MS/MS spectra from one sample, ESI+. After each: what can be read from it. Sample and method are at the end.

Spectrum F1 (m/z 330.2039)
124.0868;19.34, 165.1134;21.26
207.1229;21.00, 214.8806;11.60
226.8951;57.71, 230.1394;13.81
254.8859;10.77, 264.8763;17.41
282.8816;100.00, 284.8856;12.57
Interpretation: Tentative composition C20H28NO3+. This scan alone may not settle the call. Much of the strong signal is not assigned to this ion. Eluted at 609 s.

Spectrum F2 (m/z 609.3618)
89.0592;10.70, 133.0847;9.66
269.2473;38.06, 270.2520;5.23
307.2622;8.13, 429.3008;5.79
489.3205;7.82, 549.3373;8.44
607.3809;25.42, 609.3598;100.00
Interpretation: Mass differences fit C2H4O2 to 549.3373. Low-mass fragments fit 89.0592 C4H9O2+. Eluted at 377 s.

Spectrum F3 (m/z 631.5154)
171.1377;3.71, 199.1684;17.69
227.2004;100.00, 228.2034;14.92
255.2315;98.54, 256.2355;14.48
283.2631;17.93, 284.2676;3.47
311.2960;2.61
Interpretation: Candidate ion formulas, none certain: C37H67N4O4+ (82% of fragment height). Eluted at 541 s.

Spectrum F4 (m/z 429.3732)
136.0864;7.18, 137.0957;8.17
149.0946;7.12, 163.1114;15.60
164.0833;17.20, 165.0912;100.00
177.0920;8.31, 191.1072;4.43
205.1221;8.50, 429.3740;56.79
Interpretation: Low-mass fragments fit 163.1114 C11H15O+, 137.0957 C9H13O+. Eluted at 552 s.

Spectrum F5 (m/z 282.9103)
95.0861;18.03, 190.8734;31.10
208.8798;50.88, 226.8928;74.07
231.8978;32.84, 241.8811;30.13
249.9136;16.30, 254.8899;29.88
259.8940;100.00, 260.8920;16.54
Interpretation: Likely inorganic or metal-containing ion. Estimated probability 0.65. Eluted at 608 s.

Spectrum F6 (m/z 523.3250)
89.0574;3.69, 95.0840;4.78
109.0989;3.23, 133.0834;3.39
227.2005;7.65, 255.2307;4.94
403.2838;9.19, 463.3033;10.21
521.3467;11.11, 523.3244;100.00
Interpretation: Tentative composition C27H48NaO8+. Eluted at 370 s.

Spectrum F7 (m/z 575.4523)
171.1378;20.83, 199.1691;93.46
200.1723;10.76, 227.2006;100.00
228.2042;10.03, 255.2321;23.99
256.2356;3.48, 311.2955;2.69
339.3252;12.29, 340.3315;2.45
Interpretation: Likely CCCCCCCCCCCC(=O)OCCOCCOCCOCCOCCOC(=O)CCCCCCCCC or a close isomer (C32H62O8, [M+H]+). Likely class: Glycerolipids. Estimated probability 0.71. Eluted at 482 s.
Peaks: 171.1378: C10H19O2+; 199.1691: C12H23O2+; 227.2006: C14H27O2+; 339.3252: C22H43O2+
Structure candidates for C32H62O8 [M+H]+, most likely first: CCCCCCCCCCCC(=O)OCCOCCOCCOCCOCCOC(=O)CCCCCCCCC 0.71; other 0.29

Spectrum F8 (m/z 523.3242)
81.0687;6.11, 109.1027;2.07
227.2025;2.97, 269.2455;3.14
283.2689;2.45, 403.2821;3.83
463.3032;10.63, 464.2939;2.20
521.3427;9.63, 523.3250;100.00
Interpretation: Low-mass fragments fit 81.0687 C6H9+. Eluted at 374 s.

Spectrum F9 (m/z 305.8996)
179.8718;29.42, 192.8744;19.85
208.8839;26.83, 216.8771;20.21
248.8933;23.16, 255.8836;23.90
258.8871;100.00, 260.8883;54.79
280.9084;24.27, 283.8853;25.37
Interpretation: Likely inorganic or metal-containing ion. Estimated probability 0.65. Eluted at 611 s.

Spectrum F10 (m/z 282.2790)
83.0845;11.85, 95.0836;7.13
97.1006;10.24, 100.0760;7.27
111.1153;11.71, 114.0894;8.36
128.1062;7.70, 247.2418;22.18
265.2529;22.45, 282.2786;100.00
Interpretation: Ion formula C18H36NO+; adduct and structure open. Estimated probability 1.00. Eluted at 377 s.
Peaks: 83.0845: C6H11+; 97.1006: C7H13+; 100.0760: C5H10NO+; 111.1153: C8H15+; 128.1062: C7H14NO+; 247.2418: C18H31+; 282.2786: precursor

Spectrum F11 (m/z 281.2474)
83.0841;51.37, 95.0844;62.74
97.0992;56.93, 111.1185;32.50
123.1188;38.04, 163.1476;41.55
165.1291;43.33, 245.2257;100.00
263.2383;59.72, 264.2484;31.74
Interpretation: Ion formula C18H33O2+; adduct and structure open. Eluted at 383 s.

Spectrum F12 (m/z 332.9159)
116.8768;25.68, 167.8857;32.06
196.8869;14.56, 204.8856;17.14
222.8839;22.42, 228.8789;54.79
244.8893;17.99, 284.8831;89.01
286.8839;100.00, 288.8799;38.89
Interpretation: Likely inorganic or metal-containing ion. Estimated probability 0.80. Eluted at 612 s.

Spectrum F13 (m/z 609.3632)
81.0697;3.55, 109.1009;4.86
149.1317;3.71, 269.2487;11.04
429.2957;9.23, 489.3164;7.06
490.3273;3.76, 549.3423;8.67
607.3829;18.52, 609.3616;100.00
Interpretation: Mass differences fit C6H12O6 to 429.2957. Low-mass fragments fit 149.1317 C11H17+, 109.1009 C8H13+, 81.0697 C6H9+. Eluted at 370 s.

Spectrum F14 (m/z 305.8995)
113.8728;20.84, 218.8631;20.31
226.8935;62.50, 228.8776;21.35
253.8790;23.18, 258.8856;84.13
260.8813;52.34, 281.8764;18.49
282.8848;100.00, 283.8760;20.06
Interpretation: Likely inorganic or metal-containing ion. Estimated probability 0.65. Eluted at 614 s.

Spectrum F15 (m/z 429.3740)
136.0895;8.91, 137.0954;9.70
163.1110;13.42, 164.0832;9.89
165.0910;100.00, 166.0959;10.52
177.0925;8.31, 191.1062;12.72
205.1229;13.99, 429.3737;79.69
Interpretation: Low-mass fragments fit 163.1110 C11H15O+, 137.0954 C9H13O+. Eluted at 550 s.

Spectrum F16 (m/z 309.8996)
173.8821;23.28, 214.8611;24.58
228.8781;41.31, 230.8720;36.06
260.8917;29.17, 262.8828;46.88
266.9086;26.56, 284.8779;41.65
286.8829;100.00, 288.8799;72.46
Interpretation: Likely inorganic or metal-containing ion. Estimated probability 0.65. Eluted at 612 s.

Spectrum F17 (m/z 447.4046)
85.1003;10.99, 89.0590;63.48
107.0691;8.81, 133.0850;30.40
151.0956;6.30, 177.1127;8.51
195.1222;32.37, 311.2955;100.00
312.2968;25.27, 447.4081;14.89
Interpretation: Ion formula C26H55O5+; adduct and structure open. Estimated probability 0.95. Eluted at 471 s.
Peaks: 85.1003: C6H13+; 107.0691: C4H11O3+; 151.0956: C6H15O4+; 195.1222: C8H19O5+

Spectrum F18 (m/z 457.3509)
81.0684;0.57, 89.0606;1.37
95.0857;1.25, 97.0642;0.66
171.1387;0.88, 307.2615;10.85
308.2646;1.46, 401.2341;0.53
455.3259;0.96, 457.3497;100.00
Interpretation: Candidate ion formulas, none certain: C26H49O6+ (45% of fragment height). Low-mass fragments fit 95.0857 C7H11+. Eluted at 381 s.

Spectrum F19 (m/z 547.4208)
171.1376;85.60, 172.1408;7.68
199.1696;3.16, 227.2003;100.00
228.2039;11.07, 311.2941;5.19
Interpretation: [M+H]+ of C30H58O8; a weak lead is CCCCCCCCCCCC(=O)OCCOCCOCCOCCOCCOC(=O)CCCCCCC or something close to it. Estimated probability 0.70. Eluted at 452 s.
Peaks: 171.1376: C10H19O2+; 227.2003: C14H27O2+; 311.2941: C20H39O2+
Structure candidates for C30H58O8 [M+H]+, most likely first: CCCCCCCCCCCC(=O)OCCOCCOCCOCCOCCOC(=O)CCCCCCC 0.70; CCCCCCCCCCCC(=O)OCCOCCOCCOCCOCCOC(=O)C(CC)CCCC 0.08; other 0.22

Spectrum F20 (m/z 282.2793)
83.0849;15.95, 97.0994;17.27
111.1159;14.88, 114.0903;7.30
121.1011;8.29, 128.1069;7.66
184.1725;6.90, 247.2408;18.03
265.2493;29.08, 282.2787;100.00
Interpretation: Ion formula C18H36NO+; adduct and structure open. Estimated probability 1.00. Eluted at 378 s.
Peaks: 83.0849: C6H11+; 111.1159: C8H15+; 114.0903: C6H12NO+; 121.1011: C9H13+; 128.1069: C7H14NO+; 247.2408: C18H31+; 282.2787: precursor

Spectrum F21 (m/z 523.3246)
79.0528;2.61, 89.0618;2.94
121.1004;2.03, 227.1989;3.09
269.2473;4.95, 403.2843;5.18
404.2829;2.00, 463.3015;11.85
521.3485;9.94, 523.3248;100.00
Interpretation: Mass differences fit C2H4O2 to 463.3015. Low-mass fragments fit 121.1004 C9H13+. Eluted at 372 s.

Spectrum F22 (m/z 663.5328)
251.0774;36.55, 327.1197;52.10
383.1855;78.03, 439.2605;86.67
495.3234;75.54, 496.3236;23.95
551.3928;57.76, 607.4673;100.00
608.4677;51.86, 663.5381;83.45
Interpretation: Mass differences fit C4H8 to 607.4673. Eluted at 581 s.

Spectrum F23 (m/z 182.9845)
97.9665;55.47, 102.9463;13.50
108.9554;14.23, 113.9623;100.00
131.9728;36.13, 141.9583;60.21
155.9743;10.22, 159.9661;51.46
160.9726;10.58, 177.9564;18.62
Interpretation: Likely inorganic or metal-containing ion. Estimated probability 0.80. Eluted at 609 s.

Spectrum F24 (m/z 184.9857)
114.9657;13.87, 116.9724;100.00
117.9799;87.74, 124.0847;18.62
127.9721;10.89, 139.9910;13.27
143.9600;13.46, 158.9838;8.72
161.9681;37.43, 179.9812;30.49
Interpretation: Likely inorganic or metal-containing ion. Estimated probability 0.80. Eluted at 610 s.

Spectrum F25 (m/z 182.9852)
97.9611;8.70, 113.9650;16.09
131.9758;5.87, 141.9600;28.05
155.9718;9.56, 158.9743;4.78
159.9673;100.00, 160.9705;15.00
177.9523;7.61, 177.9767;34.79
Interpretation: Likely inorganic or metal-containing ion. Estimated probability 0.80. Eluted at 608 s.

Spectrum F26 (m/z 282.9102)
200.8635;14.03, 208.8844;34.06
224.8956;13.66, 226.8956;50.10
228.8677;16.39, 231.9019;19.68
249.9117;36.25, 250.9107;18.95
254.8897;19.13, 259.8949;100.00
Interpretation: Likely inorganic or metal-containing ion. Estimated probability 0.65. Eluted at 608 s.

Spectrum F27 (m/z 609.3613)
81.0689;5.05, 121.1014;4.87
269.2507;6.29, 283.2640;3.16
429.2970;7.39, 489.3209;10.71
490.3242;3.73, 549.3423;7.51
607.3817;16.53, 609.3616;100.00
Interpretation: Mass differences fit C6H12O6 to 429.2970. Low-mass fragments fit 81.0689 C6H9+. Eluted at 372 s.

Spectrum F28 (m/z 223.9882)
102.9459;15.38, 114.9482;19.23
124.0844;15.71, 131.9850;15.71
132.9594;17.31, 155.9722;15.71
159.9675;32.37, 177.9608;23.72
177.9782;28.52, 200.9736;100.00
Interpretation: Likely inorganic or metal-containing ion. Estimated probability 0.65. Eluted at 608 s.

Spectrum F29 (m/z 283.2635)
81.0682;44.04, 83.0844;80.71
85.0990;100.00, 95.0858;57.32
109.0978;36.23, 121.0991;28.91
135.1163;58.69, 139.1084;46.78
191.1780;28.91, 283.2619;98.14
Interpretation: Ion formula C18H35O2+; adduct and structure open. Much of the strong signal is not assigned to this ion. Eluted at 415 s.

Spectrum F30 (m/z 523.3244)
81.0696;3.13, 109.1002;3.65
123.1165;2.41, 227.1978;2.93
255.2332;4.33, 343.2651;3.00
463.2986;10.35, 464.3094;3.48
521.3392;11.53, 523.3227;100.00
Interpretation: Tentative composition C27H48NaO8+. This scan alone may not settle the call. Eluted at 371 s.

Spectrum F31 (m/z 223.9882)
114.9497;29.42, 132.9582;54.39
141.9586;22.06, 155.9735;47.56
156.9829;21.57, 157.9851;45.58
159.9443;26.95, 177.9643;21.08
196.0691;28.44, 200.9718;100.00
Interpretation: Likely inorganic or metal-containing ion. Estimated probability 0.65. Eluted at 607 s.

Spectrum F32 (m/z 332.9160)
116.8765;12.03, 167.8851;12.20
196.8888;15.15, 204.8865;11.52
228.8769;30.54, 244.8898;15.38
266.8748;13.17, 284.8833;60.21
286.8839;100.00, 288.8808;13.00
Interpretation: Likely inorganic or metal-containing ion. Estimated probability 0.80. Eluted at 611 s.

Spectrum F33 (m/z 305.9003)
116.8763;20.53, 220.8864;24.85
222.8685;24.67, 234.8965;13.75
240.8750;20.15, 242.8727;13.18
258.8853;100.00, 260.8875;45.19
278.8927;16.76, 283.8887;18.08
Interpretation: Likely inorganic or metal-containing ion. Estimated probability 0.65. Eluted at 613 s.

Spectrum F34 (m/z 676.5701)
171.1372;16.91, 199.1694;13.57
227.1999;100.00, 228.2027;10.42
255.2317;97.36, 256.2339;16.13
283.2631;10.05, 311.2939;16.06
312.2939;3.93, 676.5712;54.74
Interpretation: Candidate ion formulas, none certain: C38H78NO8+ (66% of fragment height). Assuming C38H78NO8+: fragments: 311.2939 C20H39O2+, 283.2631 C18H35O2+, 255.2317 C16H31O2+, 227.1999 C14H27O2+, 171.1372 C10H19O2+. Eluted at 540 s.

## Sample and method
Organism or sample type: Homo sapiens
Instrument: maXis
Preparation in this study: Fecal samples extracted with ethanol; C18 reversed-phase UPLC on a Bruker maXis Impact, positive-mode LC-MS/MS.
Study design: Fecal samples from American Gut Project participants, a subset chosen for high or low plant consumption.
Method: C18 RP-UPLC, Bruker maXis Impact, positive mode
Extract: ethanol
Material: feces
Dataset: AGP high/low plant consumption subset
